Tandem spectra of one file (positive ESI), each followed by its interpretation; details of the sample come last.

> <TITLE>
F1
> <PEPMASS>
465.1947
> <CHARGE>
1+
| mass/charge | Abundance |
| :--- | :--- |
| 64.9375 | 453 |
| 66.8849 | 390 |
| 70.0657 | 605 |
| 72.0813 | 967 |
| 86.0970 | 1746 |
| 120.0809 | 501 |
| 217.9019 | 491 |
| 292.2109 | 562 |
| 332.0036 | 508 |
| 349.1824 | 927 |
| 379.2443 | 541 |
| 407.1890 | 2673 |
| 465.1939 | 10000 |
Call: Small ions: 120.0809 C8H10N+, 86.0970 C5H12N+, 72.0813 C4H10N+, 70.0657 C4H8N+. Possible markers: 120.0809 (phenylalanine immonium), 86.0970 (leucine or isoleucine immonium), 70.0657 (proline immonium). No confident formula. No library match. Eluted at 2.7 min.

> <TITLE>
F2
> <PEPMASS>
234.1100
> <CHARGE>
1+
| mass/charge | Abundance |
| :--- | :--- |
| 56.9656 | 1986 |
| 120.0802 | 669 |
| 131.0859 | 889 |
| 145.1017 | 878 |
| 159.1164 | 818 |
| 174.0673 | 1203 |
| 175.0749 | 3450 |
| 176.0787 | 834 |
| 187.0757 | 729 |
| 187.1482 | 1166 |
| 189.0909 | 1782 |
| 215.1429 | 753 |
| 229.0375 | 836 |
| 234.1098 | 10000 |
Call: Ion formula C11H17NNaO3+; adduct and structure open. This ion alone may not settle the call. Eluted at 3.0 min.

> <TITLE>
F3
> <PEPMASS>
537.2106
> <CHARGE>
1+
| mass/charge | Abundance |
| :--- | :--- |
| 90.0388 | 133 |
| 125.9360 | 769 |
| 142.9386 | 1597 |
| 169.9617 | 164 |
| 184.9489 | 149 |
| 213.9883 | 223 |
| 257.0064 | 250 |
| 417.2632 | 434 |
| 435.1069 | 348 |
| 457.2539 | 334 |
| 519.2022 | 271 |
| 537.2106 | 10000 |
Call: Mass differences fit H2O to 519.2022, SO3 to 457.2539. No confident formula. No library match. Eluted at 4.7 min.

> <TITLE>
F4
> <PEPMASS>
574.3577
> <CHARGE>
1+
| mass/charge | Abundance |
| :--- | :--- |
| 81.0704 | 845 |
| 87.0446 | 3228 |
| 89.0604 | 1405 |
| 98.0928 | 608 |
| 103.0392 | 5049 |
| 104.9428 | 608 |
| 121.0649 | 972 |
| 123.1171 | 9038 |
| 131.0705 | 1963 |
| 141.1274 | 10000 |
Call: Tentative formulas, best first: C29H52NO10+ 0.66. If C29H52NO10+: fragments: 141.1274 C9H17O+, 131.0705 C6H11O3+, 123.1171 C9H15+, 121.0649 C8H9O+, 103.0392 C4H7O3+, 89.0604 C4H9O2+, 87.0446 C4H7O2+, 81.0704 C6H9+. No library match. Eluted at 5.4 min.

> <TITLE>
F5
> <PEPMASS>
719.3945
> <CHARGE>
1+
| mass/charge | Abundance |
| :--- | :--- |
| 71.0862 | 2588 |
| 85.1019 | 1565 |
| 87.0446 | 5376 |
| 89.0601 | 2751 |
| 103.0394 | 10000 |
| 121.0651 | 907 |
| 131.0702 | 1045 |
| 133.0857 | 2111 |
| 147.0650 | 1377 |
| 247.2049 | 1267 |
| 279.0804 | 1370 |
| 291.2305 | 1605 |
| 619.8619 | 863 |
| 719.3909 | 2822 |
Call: Small ions: 133.0857 C6H13O3+, 131.0702 C6H11O3+, 121.0651 C8H9O+, 103.0394 C4H7O3+, 89.0601 C4H9O2+, 87.0446 C4H7O2+, 85.1019 C6H13+, 71.0862 C5H11+. Possible markers: 133.0857 (polyethylene glycol unit), 89.0601 (polyethylene glycol unit). No confident formula. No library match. Eluted at 6.8 min.

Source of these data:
Organism: Rattus norvegicus
MS platform: Q Exactive
Time: time point 3
Extract: methanol-water methanol-water (1:1)
Strain: Sprague Dawley
Material: feces
Sleep: sleep deprivation
Treatment: prebiotic diet (GOS and polydextrose)
Method: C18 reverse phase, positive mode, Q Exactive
Latitude and longitude as deposited: 42.06 N, 87.67 W
Dataset: ONR Primary - Stool and Plasma
